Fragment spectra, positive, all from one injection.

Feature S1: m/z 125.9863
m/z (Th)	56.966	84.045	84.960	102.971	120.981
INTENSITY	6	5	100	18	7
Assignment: Probably not a sample metabolite as such: calcium adduct ion, CaC3H4NO2+. Retention 2.5 min.

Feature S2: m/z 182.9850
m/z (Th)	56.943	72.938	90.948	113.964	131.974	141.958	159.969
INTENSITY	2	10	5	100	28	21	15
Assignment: Reads as inorganic or metal-containing ion. Retention 2.5 min.

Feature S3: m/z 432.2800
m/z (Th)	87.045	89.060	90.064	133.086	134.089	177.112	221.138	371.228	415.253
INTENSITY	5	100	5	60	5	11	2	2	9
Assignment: Likely Nonaethylene glycol, OCCOCCOCCOCCOCCOCCOCCOCCOCCO (C18H38O10, [M+NH4]+). Likely class: Organooxygen compounds. Retention 2.5 min.
Possible structures for C18H38O10 [M+NH4]+ (probability): 88% Nonaethylene glycol, OCCOCCOCCOCCOCCOCCOCCOCCOCCO | 12% none of these
Peaks: m/z 87.045 C4H7O2+ | m/z 89.060 C4H9O2+ (*CCOCCO) | m/z 133.086 C6H13O3+ (*CCOCCOCCO) | m/z 177.112 C8H17O4+ (*CCOCCOCCOCCO) | m/z 415.253 C18H39O10+ loss of NH3

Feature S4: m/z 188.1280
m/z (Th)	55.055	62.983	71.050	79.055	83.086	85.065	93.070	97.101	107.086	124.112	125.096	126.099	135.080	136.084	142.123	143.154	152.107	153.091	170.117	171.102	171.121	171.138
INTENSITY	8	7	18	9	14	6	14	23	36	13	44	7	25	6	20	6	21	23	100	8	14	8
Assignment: [M+H]+ of C9H17NO3; best candidate, uncertain: 9-amino-9-oxononanoic acid, NC(=O)CCCCCCCC(=O)O. Likely class: Fatty Acyls. Retention 2.5 min.
Possible structures for C9H17NO3 [M+H]+ (probability): 51% 9-amino-9-oxononanoic acid, NC(=O)CCCCCCCC(=O)O | 7% 8-amino-7-oxononanoic acid, CC(N)C(=O)CCCCCC(=O)O | 5% 8-amino-2-methyl-8-oxooctanoic acid, CC(CCCCCC(N)=O)C(=O)O | 37% none of these
Peaks: m/z 55.055 C4H7+ loss of C5H11NO3 | m/z 71.050 C4H7O+ loss of C5H11NO2 | m/z 79.055 C6H7+ loss of C3H11NO3 | m/z 83.086 C6H11+ loss of C3H7NO3 | m/z 85.065 C5H9O+ loss of C4H9NO2 | m/z 93.070 C7H9+ loss of C2H9NO3 | m/z 97.101 C7H13+ loss of C2H5NO3 | m/z 107.086 C8H11+ loss of CH7NO3 | m/z 124.112 C8H14N+ loss of CH2O2 + H2O | m/z 125.096 C8H13O+ loss of CH5NO2 | m/z 135.080 C9H11O+ loss of 2 H2O + NH3 | m/z 142.123 C8H16NO+ loss of CH2O2 | m/z 152.107 C9H14NO+ loss of 2 H2O | m/z 153.091 C9H13O2+ loss of H2O + NH3 | m/z 170.117 C9H16NO2+ loss of H2O | m/z 171.102 C9H15O3+ loss of NH3

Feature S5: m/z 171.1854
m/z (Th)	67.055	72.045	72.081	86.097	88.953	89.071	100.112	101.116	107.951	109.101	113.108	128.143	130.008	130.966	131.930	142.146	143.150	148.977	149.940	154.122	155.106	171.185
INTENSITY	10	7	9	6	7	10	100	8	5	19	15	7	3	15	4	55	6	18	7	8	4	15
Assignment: Likely formula C10H22N2 ([M+H]+, ion C10H23N2+). Retention 2.5 min.
Peaks: m/z 67.055 C5H7+ loss of C5H16N2 | m/z 72.081 C4H10N+ loss of C6H13N | m/z 86.097 C5H12N+ loss of C5H11N | m/z 100.112 C6H14N+ loss of C4H9N | m/z 113.108 C6H13N2+ loss of C4H10 | m/z 128.143 C8H18N+ loss of C2H5N | m/z 171.185 C10H23N2+ precursor

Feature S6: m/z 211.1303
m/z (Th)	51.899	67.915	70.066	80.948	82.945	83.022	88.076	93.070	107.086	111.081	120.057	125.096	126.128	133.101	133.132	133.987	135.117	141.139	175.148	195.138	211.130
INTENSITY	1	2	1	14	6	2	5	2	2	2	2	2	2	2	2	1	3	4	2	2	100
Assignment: Low-mass fragments fit 141.139 C8H17N2+, 88.076 C4H10NO+. Formula: undetermined. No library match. Retention 2.6 min.

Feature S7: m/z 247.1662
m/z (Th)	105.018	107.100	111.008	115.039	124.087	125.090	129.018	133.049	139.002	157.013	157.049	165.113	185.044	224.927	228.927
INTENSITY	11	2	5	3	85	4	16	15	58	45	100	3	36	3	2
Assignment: Tentative composition C12H19N6+. This scan alone may not settle the call. Much of the strong signal is not assigned to this ion. Retention 2.6 min.

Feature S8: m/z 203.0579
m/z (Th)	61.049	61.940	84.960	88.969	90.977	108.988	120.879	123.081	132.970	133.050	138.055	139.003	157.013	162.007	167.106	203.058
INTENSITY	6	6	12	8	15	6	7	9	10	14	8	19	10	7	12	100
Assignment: Tentative composition C9H12KN2O+. Another ion of the same compound would help confirm this. Retention 2.6 min.

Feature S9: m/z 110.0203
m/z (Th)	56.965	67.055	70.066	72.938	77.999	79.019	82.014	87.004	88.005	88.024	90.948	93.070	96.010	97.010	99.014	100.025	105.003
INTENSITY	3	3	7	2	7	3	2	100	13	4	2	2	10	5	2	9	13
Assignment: Probably not a sample metabolite as such: magnesium adduct ion, MgC2H4N3O+. Retention 2.6 min.

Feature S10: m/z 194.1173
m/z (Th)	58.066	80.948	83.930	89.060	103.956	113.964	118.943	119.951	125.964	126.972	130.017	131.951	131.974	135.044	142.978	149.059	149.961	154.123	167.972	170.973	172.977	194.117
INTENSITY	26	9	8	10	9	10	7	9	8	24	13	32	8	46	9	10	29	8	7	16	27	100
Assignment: The ion is C11H16NO2+. This scan alone may not settle the call. Retention 2.7 min.

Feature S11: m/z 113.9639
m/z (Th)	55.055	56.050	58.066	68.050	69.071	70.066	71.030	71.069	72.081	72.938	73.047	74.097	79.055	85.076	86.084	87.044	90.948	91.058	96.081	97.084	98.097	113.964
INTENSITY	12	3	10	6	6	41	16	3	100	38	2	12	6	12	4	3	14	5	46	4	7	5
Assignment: Formula: undetermined. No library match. Retention 2.7 min.

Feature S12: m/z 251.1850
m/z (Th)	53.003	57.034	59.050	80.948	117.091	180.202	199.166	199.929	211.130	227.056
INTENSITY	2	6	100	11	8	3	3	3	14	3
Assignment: [M+H]+ of C12H26O5; best candidate, uncertain: Tetrapropylene glycol, CC(O)COC(C)COC(C)COC(C)CO. Likely class: Organooxygen compounds. Retention 2.7 min.
Possible structures for C12H26O5 [M+H]+ (probability): 51% Tetrapropylene glycol, CC(O)COC(C)COC(C)COC(C)CO | 5% CC(O)COC(C)COCC(C)OCC(C)O | 5% 1-[2-[2-(2-hydroxypropoxy)propoxy]propoxy]propan-2-ol, CC(O)COCC(C)OCC(C)OCC(C)O | 5% CC(O)COCC(C)OC(C)COCC(C)O | 34% none of these
Peaks: m/z 57.034 C3H5O+ loss of C9H22O4 | m/z 59.050 C3H7O+ loss of C9H20O4 | m/z 117.091 C6H13O2+ loss of C6H14O3

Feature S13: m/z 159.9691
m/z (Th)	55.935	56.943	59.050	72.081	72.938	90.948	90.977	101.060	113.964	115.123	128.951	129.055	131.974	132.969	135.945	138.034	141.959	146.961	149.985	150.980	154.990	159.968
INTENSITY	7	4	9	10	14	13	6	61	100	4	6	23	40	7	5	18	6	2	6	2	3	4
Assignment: Reads as inorganic or metal-containing ion. Retention 2.8 min.

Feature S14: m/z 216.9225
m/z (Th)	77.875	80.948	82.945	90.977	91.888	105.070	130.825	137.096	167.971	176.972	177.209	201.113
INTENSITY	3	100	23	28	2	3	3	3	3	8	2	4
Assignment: Probably not a sample metabolite as such: salt cluster ion, C2O2ClF3Na3+. Retention 2.8 min.

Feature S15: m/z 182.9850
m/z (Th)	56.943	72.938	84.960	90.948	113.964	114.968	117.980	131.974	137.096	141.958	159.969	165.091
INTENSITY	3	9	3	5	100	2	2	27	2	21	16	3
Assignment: Reads as inorganic or metal-containing ion. Retention 2.8 min.

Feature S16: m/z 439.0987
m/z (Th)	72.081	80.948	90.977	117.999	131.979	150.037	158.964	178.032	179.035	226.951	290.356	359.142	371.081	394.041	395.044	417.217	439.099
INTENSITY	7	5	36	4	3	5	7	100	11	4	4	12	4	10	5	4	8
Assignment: Likely formula C19H22N2O6S2 ([M+H]+, ion C19H23N2O6S2+). Likely class: Benzothiazepines. Retention 2.8 min.
Possible structures for C19H22N2O6S2 [M+H]+ (probability): 13% CN(C)CCN1C(=O)C(OS(=O)(=O)O)C(c2ccc(O)cc2)Sc2ccccc21 (in silico) | 5% CN(C)CCN1C(=O)C(O)C(c2ccc(OS(=O)(=O)O)cc2)Sc2ccccc21 (in silico) | 82% none of these
Peaks: m/z 72.081 C4H10N+ | m/z 150.037 C8H8NS+ | m/z 178.032 C9H8NOS+ | m/z 359.142 C19H23N2O3S+ loss of SO3 | m/z 394.041 C17H16NO6S2+ loss of C2H7N | m/z 439.099 C19H23N2O6S2+ precursor

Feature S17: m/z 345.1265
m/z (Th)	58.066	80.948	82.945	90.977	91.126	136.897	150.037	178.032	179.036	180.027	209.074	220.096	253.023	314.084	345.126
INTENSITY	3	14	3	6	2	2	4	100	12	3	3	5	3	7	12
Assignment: Likely CNCCN1C(=O)C(O)C(c2ccc(O)cc2)Sc2ccccc21 (C18H20N2O3S, [M+H]+). Retention 2.8 min.
Possible structures for C18H20N2O3S [M+H]+ (probability): 71% CNCCN1C(=O)C(O)C(c2ccc(O)cc2)Sc2ccccc21 | 29% none of these
Peaks: m/z 150.037 C8H8NS+ loss of C10H13NO3 | m/z 178.032 C9H8NOS+ loss of C9H13NO2 | m/z 220.096 C12H14NO3+ loss of C6H7NS | m/z 314.084 C17H16NO3S+ loss of CH5N | m/z 345.126 C18H21N2O3S+ precursor

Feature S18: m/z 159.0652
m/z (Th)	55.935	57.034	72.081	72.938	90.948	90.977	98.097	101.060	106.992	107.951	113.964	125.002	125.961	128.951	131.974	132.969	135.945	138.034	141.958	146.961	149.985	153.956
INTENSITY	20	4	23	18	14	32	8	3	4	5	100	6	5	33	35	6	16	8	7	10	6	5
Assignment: Tentative composition C7H11O4+. Possibly formed in the source. Much of the strong signal is not assigned to this ion. Retention 2.9 min.

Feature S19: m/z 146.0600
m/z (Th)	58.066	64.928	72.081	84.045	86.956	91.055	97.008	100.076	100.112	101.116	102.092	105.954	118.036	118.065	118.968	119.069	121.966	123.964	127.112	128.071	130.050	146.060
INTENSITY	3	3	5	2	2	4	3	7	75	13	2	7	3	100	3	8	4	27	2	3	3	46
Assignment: The ion is C9H8NO+. Retention 2.9 min.

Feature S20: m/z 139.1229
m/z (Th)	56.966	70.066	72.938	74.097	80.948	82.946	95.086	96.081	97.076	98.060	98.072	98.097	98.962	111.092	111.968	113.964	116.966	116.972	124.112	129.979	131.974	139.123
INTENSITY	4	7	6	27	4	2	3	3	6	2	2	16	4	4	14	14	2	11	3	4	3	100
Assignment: Tentative composition C8H15N2+. The call may need more than this one scan. Retention 2.9 min.
Peaks: m/z 70.066 C4H8N+ loss of C4H7N | m/z 74.097 C4H12N+ loss of C4H3N | m/z 95.086 C7H11+ loss of CH4N2 | m/z 96.081 C6H10N+ loss of C2H5N | m/z 97.076 C5H9N2+ loss of C3H6 | m/z 98.097 C6H12N+ loss of C2H3N | m/z 111.092 C6H11N2+ loss of C2H4 | m/z 139.123 C8H15N2+ precursor

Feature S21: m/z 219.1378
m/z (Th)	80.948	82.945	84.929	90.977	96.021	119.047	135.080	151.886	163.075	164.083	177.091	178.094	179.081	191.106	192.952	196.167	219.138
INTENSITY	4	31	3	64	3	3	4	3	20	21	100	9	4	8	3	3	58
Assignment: Likely formula C14H18O2 ([M+H]+, ion C14H19O2+). Retention 2.9 min.
Possible structures for C14H18O2 [M+H]+ (probability): 37% 2,2,7,7-tetramethyl-3,6-dihydrofuro[3,2-g][1]benzofuran, CC1(C)Cc2ccc3c(c2O1)OC(C)(C)C3 | 16% 2,2-dimethyl-7-(2-methylprop-2-enoxy)-3H-1-benzofuran, C=C(C)COc1cccc2c1OC(C)(C)C2 | 6% 3,8-dimethyl-2,3,4,7,8,9-hexahydropyrano[2,3-g]chromene, CC1COc2cc3c(cc2C1)OCC(C)C3 | 41% none of these
Peaks: m/z 135.080 C9H11O+ loss of C5H8O | m/z 163.075 C10H11O2+ loss of C4H8 | m/z 164.083 C10H12O2+• | m/z 177.091 C11H13O2+ loss of C3H6 | m/z 191.106 C12H15O2+ loss of C2H4 | m/z 219.138 C14H19O2+ precursor

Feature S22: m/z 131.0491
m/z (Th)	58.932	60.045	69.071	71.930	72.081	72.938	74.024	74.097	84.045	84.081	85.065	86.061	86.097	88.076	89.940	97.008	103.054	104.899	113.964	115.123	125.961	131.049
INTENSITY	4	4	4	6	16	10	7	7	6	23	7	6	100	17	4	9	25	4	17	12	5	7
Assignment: Mass differences fit CO to 103.054. Low-mass fragments fit 103.054 C8H7+, 84.081 C5H10N+. Formula: undetermined. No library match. Retention 2.9 min.

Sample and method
Sample origin: Homo sapiens
Mass spectrometer: Q Exactive
Study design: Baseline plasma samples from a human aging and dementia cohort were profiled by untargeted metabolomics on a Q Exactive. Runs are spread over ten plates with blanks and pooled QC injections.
Sample metadata: material: blood plasma
Data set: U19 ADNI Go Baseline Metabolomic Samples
